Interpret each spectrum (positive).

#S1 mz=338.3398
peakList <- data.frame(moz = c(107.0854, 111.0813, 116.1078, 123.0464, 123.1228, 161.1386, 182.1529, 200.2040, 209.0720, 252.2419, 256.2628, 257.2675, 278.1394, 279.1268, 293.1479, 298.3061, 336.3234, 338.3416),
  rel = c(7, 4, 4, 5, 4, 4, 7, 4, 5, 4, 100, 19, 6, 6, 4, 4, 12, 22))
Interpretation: Likely N-cyclohexylhexadecanamide, CCCCCCCCCCCCCCCC(=O)NC1CCCCC1 or a close isomer (C22H43NO, [M+H]+). This scan alone may not settle the call. Confidence 0.70. RT = 498 s.
Structure candidates for C22H43NO [M+H]+, most likely first: 0.70 N-cyclohexylhexadecanamide, CCCCCCCCCCCCCCCC(=O)NC1CCCCC1 | 0.30 none of these

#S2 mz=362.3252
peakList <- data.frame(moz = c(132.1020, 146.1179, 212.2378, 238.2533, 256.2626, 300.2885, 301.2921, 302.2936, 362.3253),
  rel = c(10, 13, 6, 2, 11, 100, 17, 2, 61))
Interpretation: Peaks explained: 300.2885 C18H38NO2+, 256.2626 C16H34NO+, 146.1179 C7H16NO2+, 132.1020 C6H14NO2+. Ion C20H44NO4+, likely [M+H]+ of C20H43NO4; structure open. Confidence 0.82. RT = 300 s.
Structure candidates for C20H43NO4 [M+H]+, most likely first: 0.36 CCCCCCCCCCCCN(CCOCCO)CCOCCO | 0.64 none of these

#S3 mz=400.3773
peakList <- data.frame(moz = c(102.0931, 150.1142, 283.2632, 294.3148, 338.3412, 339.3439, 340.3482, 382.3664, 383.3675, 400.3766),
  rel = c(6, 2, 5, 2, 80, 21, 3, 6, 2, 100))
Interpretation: Fragments: 382.3664 C24H48NO2+, 338.3412 C22H44NO+, 283.2632 C18H35O2+. Likely CCCCCCCCC=CCCCCCCCCN(CCO)CCOCCO or a close isomer (C24H49NO3, [M+H]+). Confidence 0.71. RT = 376 s.
Structure candidates for C24H49NO3 [M+H]+, most likely first: 0.71 CCCCCCCCC=CCCCCCCCCN(CCO)CCOCCO | 0.29 none of these

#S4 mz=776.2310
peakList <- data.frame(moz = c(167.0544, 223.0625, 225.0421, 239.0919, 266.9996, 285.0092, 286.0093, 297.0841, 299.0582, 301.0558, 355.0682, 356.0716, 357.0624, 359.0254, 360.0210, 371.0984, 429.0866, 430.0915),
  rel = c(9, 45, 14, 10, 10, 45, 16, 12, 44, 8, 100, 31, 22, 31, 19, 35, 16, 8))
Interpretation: Likely siloxane background ion. This scan alone may not settle the call. Confidence 0.93. RT = 543 s

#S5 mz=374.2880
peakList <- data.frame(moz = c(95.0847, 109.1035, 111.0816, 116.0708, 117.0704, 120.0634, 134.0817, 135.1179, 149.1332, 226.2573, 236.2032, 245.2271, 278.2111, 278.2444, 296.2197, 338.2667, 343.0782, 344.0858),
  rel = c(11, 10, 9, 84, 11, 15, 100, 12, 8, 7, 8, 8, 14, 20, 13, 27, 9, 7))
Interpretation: Ion formula C20H40NO5+; adduct and structure open. Likely class: Carboxylic acids and derivatives. This scan alone may not settle the call. Confidence 0.96. RT = 310 s

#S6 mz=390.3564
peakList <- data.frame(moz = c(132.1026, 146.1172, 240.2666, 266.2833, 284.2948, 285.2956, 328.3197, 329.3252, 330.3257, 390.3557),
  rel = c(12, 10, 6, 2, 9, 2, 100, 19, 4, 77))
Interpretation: Assigned ions: 328.3197 C20H42NO2+, 146.1172 C7H16NO2+, 132.1026 C6H14NO2+. Likely CCCCCCCCCCCCCCN(CCOCCO)CCOCCO or a close isomer (C22H47NO4, [M+H]+). Confidence 0.73. RT = 333 s.
Structure candidates for C22H47NO4 [M+H]+, most likely first: 0.73 CCCCCCCCCCCCCCN(CCOCCO)CCOCCO | 0.27 none of these

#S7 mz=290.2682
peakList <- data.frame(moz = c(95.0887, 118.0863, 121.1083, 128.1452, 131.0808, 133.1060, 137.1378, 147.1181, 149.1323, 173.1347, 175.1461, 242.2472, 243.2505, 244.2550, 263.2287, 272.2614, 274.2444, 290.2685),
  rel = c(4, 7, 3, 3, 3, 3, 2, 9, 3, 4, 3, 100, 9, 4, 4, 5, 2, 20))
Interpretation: Fragments: 242.2472 C15H32NO+, 147.1181 C11H15+, 118.0863 C5H12NO2+. Best ion formula, uncertain: C16H36NO3+. Confidence 0.70. RT = 299 s

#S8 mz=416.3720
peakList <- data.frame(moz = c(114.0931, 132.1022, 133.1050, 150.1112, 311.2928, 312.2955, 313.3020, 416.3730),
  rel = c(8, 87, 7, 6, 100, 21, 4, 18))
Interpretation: Peaks explained: 311.2928 C20H39O2+, 132.1022 C6H14NO2+, 114.0931 C6H12NO+. Tentatively CCCCCCCCCCCCCCCCCC(=O)OCCN(CCO)CCO or a related isomer (C24H49NO4, [M+H]+). Confidence 0.62. RT = 409 s.
Structure candidates for C24H49NO4 [M+H]+, most likely first: 0.62 CCCCCCCCCCCCCCCCCC(=O)OCCN(CCO)CCO | 0.38 none of these

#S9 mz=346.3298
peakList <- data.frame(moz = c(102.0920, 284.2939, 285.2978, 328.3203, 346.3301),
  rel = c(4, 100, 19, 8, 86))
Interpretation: Fragments: 328.3203 C20H42NO2+, 284.2939 C18H38NO+, 102.0920 C5H12NO+. Tentatively 2-[2-(2-hydroxyethoxy)ethyl-tetradecylamino]ethanol, CCCCCCCCCCCCCCN(CCO)CCOCCO or a related isomer (C20H43NO3, [M+H]+). Confidence 0.64. RT = 331 s.
Structure candidates for C20H43NO3 [M+H]+, most likely first: 0.64 2-[2-(2-hydroxyethoxy)ethyl-tetradecylamino]ethanol, CCCCCCCCCCCCCCN(CCO)CCOCCO | 0.36 none of these

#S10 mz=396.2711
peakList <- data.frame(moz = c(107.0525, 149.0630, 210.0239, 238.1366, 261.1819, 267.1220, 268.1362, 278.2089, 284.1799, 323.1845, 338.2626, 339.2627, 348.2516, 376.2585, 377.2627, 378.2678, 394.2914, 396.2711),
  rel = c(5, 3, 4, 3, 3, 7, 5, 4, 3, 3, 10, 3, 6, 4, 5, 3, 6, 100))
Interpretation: Best ion formula, uncertain: C20H39NNaO5+. This scan alone may not settle the call. RT = 310 s

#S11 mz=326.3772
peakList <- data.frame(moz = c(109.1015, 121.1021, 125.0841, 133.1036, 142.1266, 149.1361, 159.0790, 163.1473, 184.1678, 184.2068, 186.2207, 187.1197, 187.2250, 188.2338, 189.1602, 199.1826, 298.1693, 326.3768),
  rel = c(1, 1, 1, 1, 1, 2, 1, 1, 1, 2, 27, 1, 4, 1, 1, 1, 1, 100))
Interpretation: Main product ions: 186.2207 C12H28N+, 184.2068 C12H26N+. Tentatively Didecyl-dimethylammonium, CCCCCCCCCC[N+](C)(C)CCCCCCCCCC or a related isomer (C22H48N, [M]+). Likely class: Organonitrogen compounds. Confidence 0.57. RT = 409 s.
Structure candidates for C22H48N [M]+, most likely first: 0.57 Didecyl-dimethylammonium, CCCCCCCCCC[N+](C)(C)CCCCCCCCCC | 0.43 none of these

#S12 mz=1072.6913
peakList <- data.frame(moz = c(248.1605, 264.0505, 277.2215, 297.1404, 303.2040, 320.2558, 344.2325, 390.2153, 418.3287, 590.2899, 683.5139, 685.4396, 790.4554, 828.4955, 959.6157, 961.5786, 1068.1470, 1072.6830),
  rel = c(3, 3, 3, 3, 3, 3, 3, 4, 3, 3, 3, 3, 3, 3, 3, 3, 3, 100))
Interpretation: Best ion formula, uncertain: C54H95N7NaO13+. This scan alone may not settle the call. Confidence 0.73. RT = 488 s

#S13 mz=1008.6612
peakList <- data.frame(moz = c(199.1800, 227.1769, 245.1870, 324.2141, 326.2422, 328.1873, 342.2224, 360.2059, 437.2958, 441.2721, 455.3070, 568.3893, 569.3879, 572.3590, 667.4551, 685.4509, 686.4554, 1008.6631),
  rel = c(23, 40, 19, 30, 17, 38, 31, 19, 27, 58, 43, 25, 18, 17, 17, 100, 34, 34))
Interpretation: Fragments: 227.1769 C12H23N2O2+, 199.1800 C11H23N2O+. Likely Surfactin A, CC(C)CCCCCCCC1CC(=O)NC(CCC(=O)O)C(=O)NC(CC(C)C)C(=O)NC(CC(C)C)C(=O)NC(C(C)C)C(=O)NC(CC(=O)O)C(=O)NC(CC(C)C)C(=O)NC(CC(C)C)C(=O)O1 or a close isomer (C51H89N7O13, [M+H]+). Likely class: Peptidomimetics. Confidence 0.88. RT = 442 s.
Structure candidates for C51H89N7O13 [M+H]+, most likely first: 0.13 Surfactin A, CC(C)CCCCCCCC1CC(=O)NC(CCC(=O)O)C(=O)NC(CC(C)C)C(=O)NC(CC(C)C)C(=O)NC(C(C)C)C(=O)NC(CC(=O)O)C(=O)NC(CC(C)C)C(=O)NC(CC(C)C)C(=O)O1 | 0.07 CCC(C)CCCCCCC1CC(=O)NC(CCC(=O)O)C(=O)NC(CC(C)C)C(=O)NC(CC(C)C)C(=O)NC(C(C)C)C(=O)NC(CC(=O)O)C(=O)NC(CC(C)C)C(=O)NC(CC(C)C)C(=O)O1 | 0.05 CCC(C)C1NC(=O)C(CC(C)C)NC(=O)C(CC(=O)O)NC(=O)C(C(C)C)NC(=O)C(CC(C)C)NC(=O)C(CC(C)C)NC(=O)C(CCC(=O)O)NC(=O)CC(CCCCCCCC(C)C)OC1=O | 0.75 none of these

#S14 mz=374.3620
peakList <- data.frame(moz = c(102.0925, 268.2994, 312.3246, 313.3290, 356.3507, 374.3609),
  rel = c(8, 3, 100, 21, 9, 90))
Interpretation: Fragment formulas: 356.3507 C22H46NO2+, 312.3246 C20H42NO+, 102.0925 C5H12NO+. Likely 2-[hexadecyl-[2-(2-hydroxyethoxy)ethyl]amino]ethanol, CCCCCCCCCCCCCCCCN(CCO)CCOCCO or a close isomer (C22H47NO3, [M+H]+). Likely class: Organonitrogen compounds. Confidence 0.72. RT = 366 s.
Structure candidates for C22H47NO3 [M+H]+, most likely first: 0.72 2-[hexadecyl-[2-(2-hydroxyethoxy)ethyl]amino]ethanol, CCCCCCCCCCCCCCCCN(CCO)CCOCCO | 0.28 none of these

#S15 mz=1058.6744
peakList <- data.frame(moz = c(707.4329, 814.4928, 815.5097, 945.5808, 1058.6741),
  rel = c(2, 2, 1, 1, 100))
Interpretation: Tentatively CCCCCCCCCCCCCC1CC(=O)NC(CCC(=O)O)C(=O)NC(C(C)C)C(=O)NC(CC(C)C)C(=O)NC(C(C)C)C(=O)NC(CC(=O)O)C(=O)NC(CC(C)C)C(=O)NC(CC(C)C)C(=O)O1 or a related isomer (C53H93N7O13, [M+Na]+). Confidence 0.51. RT = 468 s

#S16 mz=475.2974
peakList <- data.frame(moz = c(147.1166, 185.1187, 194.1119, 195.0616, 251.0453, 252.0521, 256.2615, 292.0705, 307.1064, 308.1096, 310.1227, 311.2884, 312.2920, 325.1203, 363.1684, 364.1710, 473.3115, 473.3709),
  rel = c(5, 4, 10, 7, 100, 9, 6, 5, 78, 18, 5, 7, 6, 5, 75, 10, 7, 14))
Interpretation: Ion formula C28H44O4P+; adduct and structure open. This scan alone may not settle the call. RT = 429 s

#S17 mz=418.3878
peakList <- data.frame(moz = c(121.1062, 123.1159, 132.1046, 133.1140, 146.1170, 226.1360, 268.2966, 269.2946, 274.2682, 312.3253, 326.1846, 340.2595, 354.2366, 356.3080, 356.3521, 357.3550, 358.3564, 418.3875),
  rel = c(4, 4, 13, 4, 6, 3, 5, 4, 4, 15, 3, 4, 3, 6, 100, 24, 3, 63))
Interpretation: Main product ions: 356.3521 C22H46NO2+, 312.3253 C20H42NO+, 146.1170 C7H16NO2+. Tentatively CCCCCCCCCCCCCCCCN(CCOCCO)CCOCCO or a related isomer (C24H51NO4, [M+H]+). Confidence 0.64. RT = 369 s.
Structure candidates for C24H51NO4 [M+H]+, most likely first: 0.64 CCCCCCCCCCCCCCCCN(CCOCCO)CCOCCO | 0.36 none of these

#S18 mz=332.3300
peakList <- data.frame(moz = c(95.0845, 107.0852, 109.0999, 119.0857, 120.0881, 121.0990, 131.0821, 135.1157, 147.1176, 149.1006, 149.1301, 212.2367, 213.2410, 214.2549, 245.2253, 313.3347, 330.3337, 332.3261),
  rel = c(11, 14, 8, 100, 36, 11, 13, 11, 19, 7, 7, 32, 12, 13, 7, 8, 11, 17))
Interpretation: Fragments: 214.2549 C14H32N+, 212.2367 C14H30N+, 147.1176 C11H15+, 119.0857 C9H11+, 107.0852 C8H11+, 95.0845 C7H11+. Best ion formula, uncertain: C23H42N+. Confidence 0.59. RT = 383 s.
Structure candidates for C23H42N [M]+, most likely first: 0.10 dodecyl-[(4-ethylphenyl)methyl]-dimethylazanium, CCCCCCCCCCCC[N+](C)(C)Cc1ccc(CC)cc1 | 0.90 none of these

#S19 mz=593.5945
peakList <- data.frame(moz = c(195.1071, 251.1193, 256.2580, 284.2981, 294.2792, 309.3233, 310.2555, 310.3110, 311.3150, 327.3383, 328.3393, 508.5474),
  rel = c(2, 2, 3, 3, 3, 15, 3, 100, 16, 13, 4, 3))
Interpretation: Assigned ions: 327.3383 C20H43N2O+, 310.3110 C20H40NO+. Likely CCCCCCCCCCCCCCCCCC(=O)NCCNC(=O)CCCCCCCCCCCCCCCCC or a close isomer (C38H76N2O2, [M+H]+). Confidence 0.73. RT = 580 s.
Structure candidates for C38H76N2O2 [M+H]+, most likely first: 0.73 CCCCCCCCCCCCCCCCCC(=O)NCCNC(=O)CCCCCCCCCCCCCCCCC | 0.27 none of these

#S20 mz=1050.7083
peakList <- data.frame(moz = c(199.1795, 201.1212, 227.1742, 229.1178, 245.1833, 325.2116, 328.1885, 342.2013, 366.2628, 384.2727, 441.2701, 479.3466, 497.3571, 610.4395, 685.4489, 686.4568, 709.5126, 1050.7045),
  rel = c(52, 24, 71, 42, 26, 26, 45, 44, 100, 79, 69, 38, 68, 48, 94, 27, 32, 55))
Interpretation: Likely Surfactin D, CC(C)CCCCCCCCCCC1CC(=O)NC(CCC(=O)O)C(=O)NC(CC(C)C)C(=O)NC(CC(C)C)C(=O)NC(C(C)C)C(=O)NC(CC(=O)O)C(=O)NC(CC(C)C)C(=O)NC(CC(C)C)C(=O)O1 or a close isomer (C54H95N7O13, [M+H]+). Likely class: Peptidomimetics. Confidence 0.89. RT = 488 s.
Structure candidates for C54H95N7O13 [M+H]+, most likely first: 0.05 Surfactin D, CC(C)CCCCCCCCCCC1CC(=O)NC(CCC(=O)O)C(=O)NC(CC(C)C)C(=O)NC(CC(C)C)C(=O)NC(C(C)C)C(=O)NC(CC(=O)O)C(=O)NC(CC(C)C)C(=O)NC(CC(C)C)C(=O)O1 | 0.04 CCCCCCCCCCCCCC1CC(=O)NC(CCC(=O)O)C(=O)NC(CC(C)C)C(=O)NC(CC(C)C)C(=O)NC(C(C)C)C(=O)NC(CC(=O)O)C(=O)NC(CC(C)C)C(=O)NC(CC(C)C)C(=O)O1 (in silico) | 0.04 CCCC1NC(=O)C(CCC(=O)O)NC(=O)CC(CCCCCCCCCCCC(C)C)OC(=O)C(C(C)C)NC(=O)C(CC(C)C)NC(=O)C(CC(=O)O)NC(=O)C(CC(C)C)NC(=O)C(CC(C)C)NC1=O | 0.87 none of these

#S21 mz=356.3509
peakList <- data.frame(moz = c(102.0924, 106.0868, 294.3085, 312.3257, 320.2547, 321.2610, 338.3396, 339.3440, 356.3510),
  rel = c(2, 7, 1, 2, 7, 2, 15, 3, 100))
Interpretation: Assigned ions: 338.3396 C22H44NO+, 106.0868 C4H12NO2+. Best ion formula, uncertain: C22H46NO2+. Confidence 0.88. RT = 374 s.
Structure candidates for C22H45NO2 [M+H]+, most likely first: 0.13 n-oleyldiethanolamine, CCCCCCCCC=CCCCCCCCCN(CCO)CCO | 0.07 6-(hexadecylamino)hexanoic acid, CCCCCCCCCCCCCCCCNCCCCCC(=O)O | 0.05 N-butyl-12-hydroxyoctadecanamide, CCCCCCC(O)CCCCCCCCCCC(=O)NCCCC | 0.75 none of these

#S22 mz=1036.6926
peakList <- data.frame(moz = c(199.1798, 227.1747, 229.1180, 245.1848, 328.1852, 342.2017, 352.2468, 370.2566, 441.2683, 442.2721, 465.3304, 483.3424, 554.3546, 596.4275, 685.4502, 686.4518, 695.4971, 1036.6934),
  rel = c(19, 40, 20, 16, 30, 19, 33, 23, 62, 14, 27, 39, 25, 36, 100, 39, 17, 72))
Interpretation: Ion C53H94N7O13+, likely [M+H]+ of C53H93N7O13; structure open. Confidence 0.99. RT = 467 s.
Structure candidates for C53H93N7O13 [M+H]+, most likely first: 0.11 Surfactin C, CC(C)CCCCCCCCCC1CC(O)=NC(CCC(=O)O)C(O)=NC(CC(C)C)C(O)=NC(CC(C)C)C(O)=NC(C(C)C)C(O)=NC(CC(=O)O)C(O)=NC(CC(C)C)C(O)=NC(CC(C)C)C(=O)O1 | 0.11 CCCCCCCCCCCCC1CC(=O)NC(CCC(=O)O)C(=O)NC(CC(C)C)C(=O)NC(CC(C)C)C(=O)NC(C(C)C)C(=O)NC(CC(=O)O)C(=O)NC(CC(C)C)C(=O)NC(CC(C)C)C(=O)O1 | 0.06 CCC(C)CCCCCCCCC1CC(O)=NC(CCC(=O)O)C(O)=NC(CC(C)C)C(O)=NC(CC(C)C)C(O)=NC(C(C)C)C(O)=NC(CC(=O)O)C(O)=NC(CC(C)C)C(O)=NC(CC(C)C)C(=O)O1 | 0.04 CC(C)CCCCCCCCCCC1OC(=O)C(CC(C)C)NC(=O)C(CC(C)C)NC(=O)C(CC(=O)O)NC(=O)C(C(C)C)NC(=O)C(CC(C)C)NC(=O)C(CC(C)C)NC(=O)C(CCC(=O)O)NC1=O | 0.68 none of these

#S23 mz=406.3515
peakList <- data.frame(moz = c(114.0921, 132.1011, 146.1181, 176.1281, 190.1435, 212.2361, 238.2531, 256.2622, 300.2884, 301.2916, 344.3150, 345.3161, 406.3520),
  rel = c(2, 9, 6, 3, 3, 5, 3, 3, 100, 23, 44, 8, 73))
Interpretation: Assigned ions: 344.3150 C20H42NO3+, 300.2884 C18H38NO2+. Tentatively CCCCCCCCCCCCN(CCOCCO)CCOCCOCCO or a related isomer (C22H47NO5, [M+H]+). Confidence 0.67. RT = 300 s.
Structure candidates for C22H47NO5 [M+H]+, most likely first: 0.67 CCCCCCCCCCCCN(CCOCCO)CCOCCOCCO | 0.33 none of these

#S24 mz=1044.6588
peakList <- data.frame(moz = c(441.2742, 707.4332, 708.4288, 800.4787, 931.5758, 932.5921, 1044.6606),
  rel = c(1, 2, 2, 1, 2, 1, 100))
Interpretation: Likely Surfactin B, CC(C)CCCCCCCCC1CC(=O)NC(CCC(=O)O)C(=O)NC(CC(C)C)C(=O)NC(CC(C)C)C(=O)NC(C(C)C)C(=O)NC(CC(=O)O)C(=O)NC(CC(C)C)C(=O)NC(CC(C)C)C(=O)O1 or a close isomer (C52H91N7O13, [M+Na]+). Likely class: Peptidomimetics. This scan alone may not settle the call. Confidence 0.77. RT = 458 s.
Structure candidates for C52H91N7O13 [M+Na]+, most likely first: 0.42 Surfactin B, CC(C)CCCCCCCCC1CC(=O)NC(CCC(=O)O)C(=O)NC(CC(C)C)C(=O)NC(CC(C)C)C(=O)NC(C(C)C)C(=O)NC(CC(=O)O)C(=O)NC(CC(C)C)C(=O)NC(CC(C)C)C(=O)O1 | 0.04 Surfactin, CCCCCCCCCCCC1CC(=O)NC(CCC(=O)O)C(=O)NC(CC(C)C)C(=O)NC(CC(C)C)C(=O)NC(C(C)C)C(=O)NC(CC(=O)O)C(=O)NC(CC(C)C)C(=O)NC(CC(C)C)C(=O)O1 | 0.54 none of these

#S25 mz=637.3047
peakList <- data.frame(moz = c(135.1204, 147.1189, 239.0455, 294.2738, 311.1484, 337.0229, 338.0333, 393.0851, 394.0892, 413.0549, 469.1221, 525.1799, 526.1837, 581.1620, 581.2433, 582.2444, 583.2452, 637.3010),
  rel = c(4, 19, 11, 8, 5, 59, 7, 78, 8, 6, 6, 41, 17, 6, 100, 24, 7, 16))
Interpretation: Peaks explained: 581.2433 C29H43O8P2+, 525.1799 C25H35O8P2+, 469.1221 C21H27O8P2+, 393.0851 C15H23O8P2+. Best ion formula, uncertain: C33H51O8P2+. Confidence 0.58. RT = 454 s.
Structure candidates for C33H50O8P2 [M+H]+, most likely first: 0.47 CC(C)(C)c1ccc(OP2(=O)OCC3(CO2)COP(=O)(Oc2ccc(C(C)(C)C)cc2C(C)(C)C)OC3)c(C(C)(C)C)c1 | 0.53 none of these

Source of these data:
Organism: Bacillus subtilis
Mass spectrometer: maXis
Run type: standard
Strain: EA-CB0015
Study: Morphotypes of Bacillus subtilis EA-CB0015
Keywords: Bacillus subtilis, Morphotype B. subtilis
